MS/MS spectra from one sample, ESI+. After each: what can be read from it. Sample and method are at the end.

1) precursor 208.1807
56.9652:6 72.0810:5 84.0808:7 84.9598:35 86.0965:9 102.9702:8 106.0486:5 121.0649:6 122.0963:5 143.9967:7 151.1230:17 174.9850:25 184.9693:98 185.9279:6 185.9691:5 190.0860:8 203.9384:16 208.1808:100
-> Best ion formula, uncertain: C12H22N3+. The call may need more than this one scan. Some main peaks are unassigned, so the spectrum may be mixed. Elutes at 104 s.

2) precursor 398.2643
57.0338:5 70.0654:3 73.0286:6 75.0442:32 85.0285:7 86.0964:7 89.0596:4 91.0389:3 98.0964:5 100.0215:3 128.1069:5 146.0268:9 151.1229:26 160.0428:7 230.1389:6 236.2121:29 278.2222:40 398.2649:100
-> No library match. Ranked ion formulas (unconfirmed): C20H36N3O5+ (score 0.38, explains 87%). Neutral losses: C6H10O5 to 236.2121. Low-mass fragments fit 151.1229 C9H15N2+, 128.1069 C7H14NO+, 98.0964 C6H12N+, 91.0389 C3H7O3+, 89.0596 C4H9O2+, 86.0964 C5H12N+, 85.0285 C4H5O2+, 75.0442 C3H7O2+, 73.0286 C3H5O2+, 70.0654 C4H8N+, 57.0338 C3H5O+. Elutes at 106 s.

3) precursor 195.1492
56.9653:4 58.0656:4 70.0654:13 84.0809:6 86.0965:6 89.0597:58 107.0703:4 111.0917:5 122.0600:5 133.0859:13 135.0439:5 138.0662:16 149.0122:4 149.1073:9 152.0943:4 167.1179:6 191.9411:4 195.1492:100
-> Best ion formula, uncertain: C11H19N2O+. Another ion of the same compound would help confirm this. Elutes at 109 s.

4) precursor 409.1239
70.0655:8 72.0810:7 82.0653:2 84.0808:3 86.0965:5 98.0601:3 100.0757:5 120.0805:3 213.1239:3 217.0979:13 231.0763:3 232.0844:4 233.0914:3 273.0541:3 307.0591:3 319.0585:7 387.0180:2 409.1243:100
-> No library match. No confident formula. Neutral losses: C6H8O6 to 233.0914. Low-mass fragments fit 120.0805 C8H10N+, 100.0757 C5H10NO+, 98.0601 C5H8NO+, 86.0965 C5H12N+, 84.0808 C5H10N+, 82.0653 C5H8N+, 72.0810 C4H10N+, 70.0655 C4H8N+. Elutes at 110 s.

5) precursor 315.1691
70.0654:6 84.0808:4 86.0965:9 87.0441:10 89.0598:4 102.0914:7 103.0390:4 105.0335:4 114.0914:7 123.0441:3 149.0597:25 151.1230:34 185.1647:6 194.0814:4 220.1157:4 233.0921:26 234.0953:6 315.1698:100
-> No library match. Ranked ion formulas (unconfirmed): C18H23N2O3+ (score 0.31, explains 92%). Low-mass fragments fit 151.1230 C9H15N2+, 123.0441 C7H7O2+, 114.0914 C6H12NO+, 103.0390 C4H7O3+, 102.0914 C5H12NO+, 89.0598 C4H9O2+, 87.0441 C4H7O2+, 86.0965 C5H12N+, 84.0808 C5H10N+, 70.0654 C4H8N+. Elutes at 110 s.

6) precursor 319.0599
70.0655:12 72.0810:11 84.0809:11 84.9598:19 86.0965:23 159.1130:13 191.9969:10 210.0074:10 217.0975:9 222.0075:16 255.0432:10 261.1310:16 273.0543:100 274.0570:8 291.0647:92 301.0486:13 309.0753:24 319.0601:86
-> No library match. Ranked ion formulas (unconfirmed): C13H17Cl2N2O3+ (score 0.29, explains 78%); C11H15N2O7S+ (score 0.19, explains 70%). Neutral losses: H2O to 301.0486, CO to 291.0647, CH2O2 to 273.0543, CH2O2 + H2O to 255.0432. Low-mass fragments fit 86.0965 C5H12N+, 84.0809 C5H10N+, 72.0810 C4H10N+, 70.0655 C4H8N+. Elutes at 111 s.

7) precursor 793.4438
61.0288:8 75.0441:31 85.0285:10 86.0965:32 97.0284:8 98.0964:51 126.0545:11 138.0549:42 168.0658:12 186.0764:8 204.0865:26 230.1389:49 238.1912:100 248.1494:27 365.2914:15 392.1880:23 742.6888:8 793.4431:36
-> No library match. No confident formula. Low-mass fragments fit 168.0658 C8H10NO3+, 138.0549 C7H8NO2+, 98.0964 C6H12N+, 97.0284 C5H5O2+, 86.0965 C5H12N+, 85.0285 C4H5O2+, 75.0441 C3H7O2+, 61.0288 C2H5O2+. Elutes at 112 s.

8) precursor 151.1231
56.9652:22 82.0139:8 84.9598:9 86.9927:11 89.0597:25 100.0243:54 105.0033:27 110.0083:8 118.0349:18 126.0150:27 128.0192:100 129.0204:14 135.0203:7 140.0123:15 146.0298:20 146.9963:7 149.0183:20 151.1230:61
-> Best ion formula, uncertain: C9H15N2+. Possibly formed in the source. Some main peaks are unassigned, so the spectrum may be mixed. Elutes at 112 s.

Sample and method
Sample origin: Homo sapiens
Instrument: Q Exactive
Study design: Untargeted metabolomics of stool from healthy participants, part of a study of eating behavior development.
Clinical group: healthy
Extract: ethanol-water (9:1)
Material: stool
Method: C18 RP-UHPLC, Q Exactive, positive mode
Project: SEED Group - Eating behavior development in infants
Keywords: Metabolomics
